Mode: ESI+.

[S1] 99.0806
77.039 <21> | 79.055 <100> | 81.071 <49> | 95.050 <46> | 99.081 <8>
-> Ion C6H11O+, likely [M+H]+ of C6H10O; structure open. RT 3.0 min.

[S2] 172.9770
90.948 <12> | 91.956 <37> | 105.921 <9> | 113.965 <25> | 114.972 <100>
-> Likely inorganic or metal-containing ion. RT 3.0 min.

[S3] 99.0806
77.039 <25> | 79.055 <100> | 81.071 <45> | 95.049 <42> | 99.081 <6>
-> Ion C6H11O+, likely [M+H]+ of C6H10O; structure open. RT 3.0 min.

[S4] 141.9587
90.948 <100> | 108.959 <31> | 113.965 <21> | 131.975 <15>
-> Likely inorganic or metal-containing ion. RT 3.1 min.

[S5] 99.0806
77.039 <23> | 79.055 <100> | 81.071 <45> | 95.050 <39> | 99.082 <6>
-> Ion C6H11O+, likely [M+H]+ of C6H10O; structure open. RT 3.1 min.

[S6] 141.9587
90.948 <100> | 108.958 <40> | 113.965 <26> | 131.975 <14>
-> Likely inorganic or metal-containing ion. RT 3.1 min.

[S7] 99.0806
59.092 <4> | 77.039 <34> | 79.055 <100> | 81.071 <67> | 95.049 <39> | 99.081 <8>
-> Ion C6H11O+, likely [M+H]+ of C6H10O; structure open. RT 3.2 min.

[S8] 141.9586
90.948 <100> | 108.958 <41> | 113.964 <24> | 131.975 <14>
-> Likely inorganic or metal-containing ion. RT 3.2 min.

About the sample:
Instrument: Thermo Fusion
Material: metabolite standards
Run type: standard
Data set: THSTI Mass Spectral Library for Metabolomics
